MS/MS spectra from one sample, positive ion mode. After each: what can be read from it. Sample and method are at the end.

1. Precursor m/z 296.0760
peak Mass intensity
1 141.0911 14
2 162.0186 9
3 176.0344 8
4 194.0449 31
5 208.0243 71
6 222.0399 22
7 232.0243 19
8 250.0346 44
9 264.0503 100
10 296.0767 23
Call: Losses from the precursor: CH4O to 264.0503, C2H6O to 250.0346. Formula candidates: C13H14NO7+ (score 0.71, explains 82%). The first would be C13H13NO7 as [M+H]+. If C13H14NO7+: main product ions: 264.0503 C12H10NO6+, 250.0346 C11H8NO6+, 232.0243 C11H6NO5+, 222.0399 C10H8NO5+, 208.0243 C9H6NO5+, 194.0449 C9H8NO4+, 176.0344 C9H6NO3+. RT = 373 s

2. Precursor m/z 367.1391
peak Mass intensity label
1 201.0913 29 C13H13O2+
2 229.0863 27 C14H13O3+
3 229.1223 30 C15H17O2+
4 243.1382 32 C16H19O2+
5 271.1330 29 C17H19O3+ (CH4O5 lost)
6 289.1431 35 C17H21O4+ (CH2O4 lost)
7 303.1589 40
8 331.1538 29
9 349.1660 43
10 367.1378 100 precursor
Call: C18H23O8+; most likely C18H22O8 as [M+H]+. No structure assigned. (p = 0.91). RT = 388 s

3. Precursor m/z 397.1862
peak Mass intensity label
1 217.0863 80 C13H13O3+
2 231.1019 95 C14H15O3+
3 259.0966 93
4 273.1123 86
5 301.1432 100 C18H21O4+ (C2H8O4 lost)
6 319.1176 90 C17H19O6+ (C3H10O2 lost)
7 319.1540 89 C18H23O5+ (C2H6O3 lost)
8 361.1660 81 C20H25O6+ (2 H2O lost)
9 365.1194 79
10 379.1803 79
Call: Best ion formula, uncertain: C20H29O8+. (p = 0.78). RT = 389 s

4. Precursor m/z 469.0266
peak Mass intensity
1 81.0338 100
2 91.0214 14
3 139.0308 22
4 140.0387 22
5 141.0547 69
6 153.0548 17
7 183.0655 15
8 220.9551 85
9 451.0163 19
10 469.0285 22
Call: Losses from the precursor: H2O to 451.0163. Small ions: 153.0548 C8H9O3+, 141.0547 C7H9O3+, 81.0338 C5H5O+. RT = 389 s

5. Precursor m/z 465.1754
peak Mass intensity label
1 109.0648 17 C7H9O+
2 177.0908 16 C11H13O2+
3 267.1028 16 C17H15O3+
4 283.1335 17 C18H19O3+
5 313.1433 16 C19H21O4+
6 327.1235 19 C19H19O5+
7 387.1406 18
8 433.1485 19 C22H25O9+ (CH4O lost)
9 447.2100 22
10 465.1756 100 precursor
Call: Best ion formula, uncertain: C23H29O10+. (p = 0.63). RT = 399 s

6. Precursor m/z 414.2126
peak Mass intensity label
1 301.1425 43
2 319.1171 52 C17H19O6+ (C3H13NO2 lost)
3 319.1541 50 C18H23O5+ (C2H9NO3 lost)
4 337.1285 48 C17H21O7+ (C3H11NO lost)
5 347.1498 60 C19H23O6+ (CH9NO2 lost)
6 361.1653 47 C20H25O6+ (2 H2O + NH3 lost)
7 365.1229 56
8 365.1602 67 C19H25O7+ (CH7NO lost)
9 379.1774 100
10 397.1940 46
Call: Composition C20H32NO8+; not identified further. (p = 1.00). RT = 409 s

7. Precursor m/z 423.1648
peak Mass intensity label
1 257.1183 23 C16H17O3+
2 285.1118 24 C17H17O4+
3 313.1432 24 C19H21O4+
4 327.1592 32 C20H23O4+ (CH4O5 lost)
5 345.1333 27 C19H21O6+ (C2H6O3 lost)
6 345.1677 24
7 373.1685 23
8 391.1354 23
9 405.1969 26
10 423.1639 100 precursor
Call: C21H27O9+; most likely C21H26O9 as [M+H]+. No structure assigned. (p = 0.87). RT = 424 s

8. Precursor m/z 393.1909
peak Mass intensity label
1 227.1073 56 C15H15O2+
2 283.1324 52 C18H19O3+
3 287.1274 52 C17H19O4+
4 297.1477 53 C19H21O3+ (C2H8O4 lost)
5 315.1215 55
6 315.1587 67 C19H23O4+ (C2H6O3 lost)
7 329.1747 60 C20H25O4+ (CH2O2 + H2O lost)
8 357.1701 57 C21H25O5+ (2 H2O lost)
9 375.1808 81 C21H27O6+ (H2O lost)
10 393.1920 100 precursor
Call: C21H29O7+; most likely C21H28O7 as [M+H]+. No structure assigned. (p = 0.89). RT = 425 s

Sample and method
Source given for the study: environmental samples
Mass spectrometer: Q-Exactive
Preparation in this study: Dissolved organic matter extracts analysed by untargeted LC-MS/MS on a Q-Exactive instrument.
Sample: material: seawater dissolved organic matter extract; method: Q-Exactive LC-MS/MS
Title: DOM Scripps Pier - 02162016
Keywords: dissolved organic matter, metabolomics, non-targted LC-MS/MS
